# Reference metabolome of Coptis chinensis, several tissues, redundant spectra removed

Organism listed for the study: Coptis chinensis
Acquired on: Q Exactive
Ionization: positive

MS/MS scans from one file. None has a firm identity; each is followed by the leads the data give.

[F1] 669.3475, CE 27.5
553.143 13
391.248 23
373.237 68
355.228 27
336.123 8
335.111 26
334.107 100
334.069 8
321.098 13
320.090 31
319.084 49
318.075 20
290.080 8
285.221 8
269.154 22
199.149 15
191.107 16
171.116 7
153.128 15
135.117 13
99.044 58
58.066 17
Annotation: Ion C34H53O13+, likely [M+H]+ of C34H52O13; structure open.

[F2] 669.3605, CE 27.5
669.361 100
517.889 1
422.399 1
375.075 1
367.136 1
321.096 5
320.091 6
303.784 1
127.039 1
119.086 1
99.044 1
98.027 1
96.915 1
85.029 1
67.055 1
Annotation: Low-mass fragments fit 127.039 C6H7O3+, 119.086 C9H11+, 99.044 C5H7O2+, 85.029 C4H5O2+.

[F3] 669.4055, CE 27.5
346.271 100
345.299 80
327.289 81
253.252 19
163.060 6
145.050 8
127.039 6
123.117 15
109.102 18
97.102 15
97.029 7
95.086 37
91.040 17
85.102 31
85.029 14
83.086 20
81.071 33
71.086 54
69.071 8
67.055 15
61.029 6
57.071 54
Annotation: Peaks explained: 345.299 C20H41O4+, 327.289 C20H39O3+, 71.086 C5H11+. Best ion formula, uncertain: C32H61O14+.
